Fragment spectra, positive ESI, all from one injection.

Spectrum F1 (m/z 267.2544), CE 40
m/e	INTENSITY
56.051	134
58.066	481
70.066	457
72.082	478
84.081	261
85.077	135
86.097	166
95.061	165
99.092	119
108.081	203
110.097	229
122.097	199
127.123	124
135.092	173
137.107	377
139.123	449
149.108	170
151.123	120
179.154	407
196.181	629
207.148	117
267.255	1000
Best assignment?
Candidate ion formulas, none certain: C15H31N4+, score 0.51. If right, neutral C15H30N4, [M+H]+. Under C15H31N4+: main product ions: 196.181 C11H22N3+, 179.154 C11H19N2+, 151.123 C9H15N2+, 139.123 C8H15N2+, 137.107 C8H13N2+, 127.123 C7H15N2+, 110.097 C7H12N+, 108.081 C7H10N+, 99.092 C5H11N2+, 95.061 C5H7N2+, 86.097 C5H12N+, 85.077 C4H9N2+, 84.081 C5H10N+, 72.082 C4H10N+, 70.066 C4H8N+, 58.066 C3H8N+, 56.051 C3H6N+. The spectrum may be mixed. It comes off at 8.7 min.

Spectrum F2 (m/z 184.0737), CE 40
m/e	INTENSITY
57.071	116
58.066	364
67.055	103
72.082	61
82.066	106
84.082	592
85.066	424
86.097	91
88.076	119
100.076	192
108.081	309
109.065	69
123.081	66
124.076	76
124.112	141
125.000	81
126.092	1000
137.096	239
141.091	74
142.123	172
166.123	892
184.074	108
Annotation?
The ion is C5H15NO4P+. A better scan would help confirm this. The spectrum may be mixed. It comes off at 8.7 min.

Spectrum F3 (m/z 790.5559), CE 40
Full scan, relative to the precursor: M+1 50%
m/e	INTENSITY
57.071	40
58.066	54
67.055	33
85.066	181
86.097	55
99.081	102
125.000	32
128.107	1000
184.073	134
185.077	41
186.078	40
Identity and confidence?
By mass alone: 99.081 C6H11O+, 86.097 C5H12N+, 85.066 C5H9O+, 58.066 C3H8N+. It comes off at 8.7 min.

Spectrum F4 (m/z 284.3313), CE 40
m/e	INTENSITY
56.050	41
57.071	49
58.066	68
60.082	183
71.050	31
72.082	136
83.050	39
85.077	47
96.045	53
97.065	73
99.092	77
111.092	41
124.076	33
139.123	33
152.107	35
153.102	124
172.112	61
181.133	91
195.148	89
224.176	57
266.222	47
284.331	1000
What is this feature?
By mass alone: 83.050 C5H7O+, 72.082 C4H10N+, 71.050 C4H7O+, 60.082 C3H10N+, 58.066 C3H8N+, 57.071 C4H9+, 56.050 C3H6N+. The spectrum may be mixed. It comes off at 8.7 min.

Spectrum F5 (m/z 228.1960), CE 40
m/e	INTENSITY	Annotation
58.066	1000	C3H8N+
59.061	113
70.066	94	C4H8N+
74.061	366	C3H8NO+
83.050	77	C5H7O+
84.082	257	C5H10N+
85.077	144
98.097	78	C6H12N+
112.076	230	C6H10NO+
113.071	165
124.076	89	C7H10NO+
125.071	241
127.087	84
128.107	91	C7H14NO+
153.102	74
154.123	89	C9H16NO+ (loss of C4H10O)
155.118	236
167.118	136
168.113	403
168.137	153
198.160	208
228.195	249	C13H26NO2+ (precursor)
Best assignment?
Best ion formula, uncertain: C13H26NO2+. Confidence 0.58. The spectrum may be mixed. It comes off at 8.8 min.

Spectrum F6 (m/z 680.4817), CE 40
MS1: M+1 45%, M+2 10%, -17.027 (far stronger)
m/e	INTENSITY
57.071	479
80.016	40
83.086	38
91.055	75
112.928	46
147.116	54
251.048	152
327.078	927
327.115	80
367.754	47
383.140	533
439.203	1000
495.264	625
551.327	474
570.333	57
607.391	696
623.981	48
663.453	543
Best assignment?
The ion is C42H67NO4P+. Another ion of the same compound would help confirm this. It comes off at 8.8 min.

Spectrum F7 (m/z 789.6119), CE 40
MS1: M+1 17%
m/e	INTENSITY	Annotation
58.066	216	C3H8N+
60.082	74	C3H10N+
71.074	43
86.097	313	C5H12N+
87.100	94
98.985	46	H4O4P+
125.000	239	C2H6O4P+
127.004	51
127.123	136	C7H15N2+
184.074	1000	C5H15NO4P+
185.077	342
186.078	236
789.613	40	C43H86N2O8P+ (precursor)
Identity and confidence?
Best ion formula, uncertain: C43H86N2O8P+. Another ion of the same compound would help confirm this. Confidence 0.75. It comes off at 8.8 min.

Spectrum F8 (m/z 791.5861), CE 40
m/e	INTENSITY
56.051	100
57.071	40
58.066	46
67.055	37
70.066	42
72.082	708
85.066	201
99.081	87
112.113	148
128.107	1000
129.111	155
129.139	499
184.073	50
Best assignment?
By mass alone: 129.139 C7H17N2+, 112.113 C7H14N+, 99.081 C6H11O+, 85.066 C5H9O+, 72.082 C4H10N+. The spectrum may be mixed. It comes off at 8.8 min.

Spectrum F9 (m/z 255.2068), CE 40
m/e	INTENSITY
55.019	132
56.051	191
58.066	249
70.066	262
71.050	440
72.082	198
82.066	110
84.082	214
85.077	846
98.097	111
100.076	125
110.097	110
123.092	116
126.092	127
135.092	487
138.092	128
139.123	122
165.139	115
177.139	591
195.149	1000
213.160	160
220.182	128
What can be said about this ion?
By mass alone: 165.139 C10H17N2+, 126.092 C7H12NO+, 123.092 C7H11N2+, 110.097 C7H12N+, 100.076 C5H10NO+, 98.097 C6H12N+, 85.077 C4H9N2+, 84.082 C5H10N+, 82.066 C5H8N+, 72.082 C4H10N+, 71.050 C4H7O+, 70.066 C4H8N+. Possible markers: 84.082 (lysine or pipecolate immonium), 70.066 (proline immonium). Candidate ion formulas, none certain: C14H27N2O2+, score 0.35. The spectrum may be mixed. It comes off at 8.8 min.

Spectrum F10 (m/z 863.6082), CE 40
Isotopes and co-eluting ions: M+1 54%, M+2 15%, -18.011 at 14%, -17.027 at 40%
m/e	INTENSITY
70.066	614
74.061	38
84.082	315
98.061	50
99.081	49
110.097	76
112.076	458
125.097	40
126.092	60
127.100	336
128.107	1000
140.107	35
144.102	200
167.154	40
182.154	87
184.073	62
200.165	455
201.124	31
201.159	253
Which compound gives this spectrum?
By mass alone: 112.076 C6H10NO+, 110.097 C7H12N+, 84.082 C5H10N+, 70.066 C4H8N+. Possible markers: 84.082 (lysine or pipecolate immonium), 70.066 (proline immonium). It comes off at 8.8 min.

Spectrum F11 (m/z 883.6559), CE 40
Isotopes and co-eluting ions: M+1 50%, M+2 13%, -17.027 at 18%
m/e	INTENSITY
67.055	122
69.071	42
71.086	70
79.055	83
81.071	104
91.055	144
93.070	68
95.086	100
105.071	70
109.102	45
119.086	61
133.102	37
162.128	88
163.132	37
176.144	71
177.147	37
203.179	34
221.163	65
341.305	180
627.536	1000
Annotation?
By mass alone: 119.086 C9H11+, 105.071 C8H9+, 95.086 C7H11+, 93.070 C7H9+, 91.055 C7H7+, 81.071 C6H9+, 79.055 C6H7+, 71.086 C5H11+, 67.055 C5H7+. It comes off at 8.8 min.

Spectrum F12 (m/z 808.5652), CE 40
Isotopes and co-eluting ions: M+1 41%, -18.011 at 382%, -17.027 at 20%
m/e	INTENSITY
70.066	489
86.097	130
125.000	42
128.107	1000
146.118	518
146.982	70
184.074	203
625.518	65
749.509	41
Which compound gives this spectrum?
By mass alone: 86.097 C5H12N+, 70.066 C4H8N+. Possible markers: 70.066 (proline immonium). It comes off at 8.8 min.

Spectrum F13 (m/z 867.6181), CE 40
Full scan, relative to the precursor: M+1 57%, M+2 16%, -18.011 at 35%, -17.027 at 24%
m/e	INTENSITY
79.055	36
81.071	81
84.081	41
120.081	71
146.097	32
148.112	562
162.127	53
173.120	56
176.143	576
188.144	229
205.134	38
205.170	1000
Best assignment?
By mass alone: 148.112 C10H14N+, 81.071 C6H9+. It comes off at 8.8 min.

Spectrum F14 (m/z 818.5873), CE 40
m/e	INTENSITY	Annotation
58.066	106	C3H8N+
60.082	60	C3H10N+
71.074	45
86.097	335	C5H12N+
98.985	46	H4O4P+
125.000	224	C2H6O4P+
156.139	224	C9H18NO+
184.074	1000	C5H15NO4P+
What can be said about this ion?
Tentatively the lipid PC 36:2;O2 (C44H84NO10P, [M+H]+). Confidence 0.66. The spectrum may be mixed. It comes off at 8.8 min.

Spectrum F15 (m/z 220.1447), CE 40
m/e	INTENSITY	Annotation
85.077	91	C4H9N2+
94.066	75	C6H8N+
108.082	81	C7H10N+
120.081	108
122.097	103
134.097	118
136.076	384	C8H10NO+ (loss of C4H8N2)
136.112	94	C9H14N+ (loss of C3H4N2O)
144.081	131	C10H10N+ (loss of C2H8N2O)
145.089	661	C10H11N+•
148.112	76	C10H14N+ (loss of C2H4N2O)
160.076	251	C10H10NO+ (loss of C2H8N2)
160.112	1000	C11H14N+ (loss of CH4N2O)
162.128	147
163.086	148
163.123	323
163.132	248
164.095	72
175.123	145
177.138	128
178.086	81
220.145	825	C12H18N3O+ (precursor)
Which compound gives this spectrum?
Best ion formula, uncertain: C12H18N3O+. Confidence 0.58. The spectrum may be mixed. It comes off at 8.8 min.

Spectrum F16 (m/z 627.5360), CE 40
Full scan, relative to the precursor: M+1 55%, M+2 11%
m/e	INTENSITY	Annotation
55.055	149	C4H7+
57.071	442	C4H9+
67.055	505	C5H7+
69.071	184	C5H9+
71.086	299	C5H11+
79.055	359	C6H7+
81.071	444	C6H9+
83.086	127	C6H11+
85.102	169	C6H13+
91.055	655	C7H7+
93.071	245	C7H9+
95.086	488	C7H11+
97.102	120	C7H13+
105.070	335	C8H9+
109.102	174	C8H13+
117.070	119	C9H9+
119.086	256	C9H11+
131.086	107	C10H11+
133.101	153	C10H13+
203.180	159	C15H23+
341.305	1000
627.535	451	C41H71O4+ (precursor)
Annotation?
Best ion formula, uncertain: C41H71O4+. Confidence 0.51. It comes off at 8.9 min.

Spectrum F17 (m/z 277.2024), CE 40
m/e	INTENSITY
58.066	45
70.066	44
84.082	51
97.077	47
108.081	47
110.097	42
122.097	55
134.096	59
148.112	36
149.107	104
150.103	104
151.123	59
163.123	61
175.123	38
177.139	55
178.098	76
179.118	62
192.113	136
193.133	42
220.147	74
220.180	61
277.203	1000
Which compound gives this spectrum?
By mass alone: 151.123 C9H15N2+, 150.103 C8H12N3+, 149.107 C9H13N2+, 148.112 C10H14N+, 110.097 C7H12N+, 108.081 C7H10N+, 97.077 C5H9N2+, 84.082 C5H10N+, 70.066 C4H8N+, 58.066 C3H8N+. Possible markers: 84.082 (lysine or pipecolate immonium), 70.066 (proline immonium). The spectrum may be mixed. It comes off at 8.9 min.

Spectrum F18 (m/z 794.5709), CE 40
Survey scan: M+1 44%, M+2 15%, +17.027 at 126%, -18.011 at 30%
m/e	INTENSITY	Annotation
57.071	144	C4H9+
67.055	197	C5H7+
69.071	69	C5H9+
71.086	95	C5H11+
79.055	136	C6H7+
81.071	183	C6H9+
83.086	47	C6H11+
85.102	41	C6H13+
86.097	53	C5H12N+
91.055	221	C7H7+
93.071	104	C7H9+
95.086	167	C7H11+
105.070	108	C8H9+
107.086	39
109.102	59	C8H13+
114.092	41	C6H12NO+
117.070	81	C9H9+
119.086	65	C9H11+
125.000	39
131.086	76	C10H11+
184.074	175	C5H15NO4P+
653.551	1000
What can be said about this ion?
The ion is C45H81NO8P+. Confidence 1.00. It comes off at 8.9 min.

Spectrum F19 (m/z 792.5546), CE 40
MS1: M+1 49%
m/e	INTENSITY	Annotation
57.071	174	C4H9+
67.055	216	C5H7+
69.071	60	C5H9+
71.086	135	C5H11+
72.082	232	C4H10N+
79.055	157	C6H7+
81.071	152	C6H9+
85.102	81	C6H13+
86.097	63	C5H12N+
89.060	120
91.055	225	C7H7+
93.071	106	C7H9+
95.086	139	C7H11+
105.070	112	C8H9+
109.102	57	C8H13+
117.070	90	C9H9+
128.107	149	C7H14NO+
129.139	141
131.086	81	C10H11+
133.086	69
184.073	192	C5H15NO4P+
651.535	1000
Annotation?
The ion is C45H79NO8P+. Confidence 1.00. It comes off at 8.9 min.

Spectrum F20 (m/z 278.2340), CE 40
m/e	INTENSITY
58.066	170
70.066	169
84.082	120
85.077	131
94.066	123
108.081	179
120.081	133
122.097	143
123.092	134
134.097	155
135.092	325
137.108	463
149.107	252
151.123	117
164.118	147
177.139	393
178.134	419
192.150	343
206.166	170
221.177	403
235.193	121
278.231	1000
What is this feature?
By mass alone: 137.108 C8H13N2+, 123.092 C7H11N2+, 85.077 C4H9N2+, 70.066 C4H8N+, 58.066 C3H8N+. Possible markers: 70.066 (proline immonium). The spectrum may be mixed. It comes off at 8.9 min.

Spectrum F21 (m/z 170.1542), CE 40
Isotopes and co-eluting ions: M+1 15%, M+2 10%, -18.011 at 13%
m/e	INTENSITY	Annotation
56.050	63	C3H6N+
58.066	138	C3H8N+
70.066	1000	C4H8N+
71.050	58	C4H7O+ (loss of C6H13N)
72.082	37
84.082	51	C5H10N+ (loss of C5H10O)
85.077	51
86.097	33
96.081	38
98.097	50	C6H12N+ (loss of C4H8O)
110.061	30
110.097	92	C7H12N+ (loss of C3H8O)
112.076	56	C6H10NO+ (loss of C4H10)
112.112	56	C7H14N+ (loss of C3H6O)
113.108	54
128.107	496	C7H14NO+ (loss of C3H6)
152.107	31
153.139	97
170.153	154	C10H20NO+ (precursor)
What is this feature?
Ion C10H20NO+, likely [M+H]+ of C10H19NO; structure open. Confidence 0.73. It comes off at 8.9 min.

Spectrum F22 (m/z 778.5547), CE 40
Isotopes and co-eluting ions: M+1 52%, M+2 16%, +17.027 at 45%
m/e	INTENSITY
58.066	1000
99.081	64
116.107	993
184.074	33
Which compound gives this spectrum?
By mass alone: 116.107 C6H14NO+, 99.081 C6H11O+, 58.066 C3H8N+. It comes off at 8.9 min.

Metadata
Source: Mus musculus
Instrument: Thermo Q Exactive Plus Orbitrap
Method: positive ion mode, reversed phase C18
Treatment: transverse aortic constriction
Material: heart
Genotype: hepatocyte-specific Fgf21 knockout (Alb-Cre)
Time: 8 weeks post-surgery
This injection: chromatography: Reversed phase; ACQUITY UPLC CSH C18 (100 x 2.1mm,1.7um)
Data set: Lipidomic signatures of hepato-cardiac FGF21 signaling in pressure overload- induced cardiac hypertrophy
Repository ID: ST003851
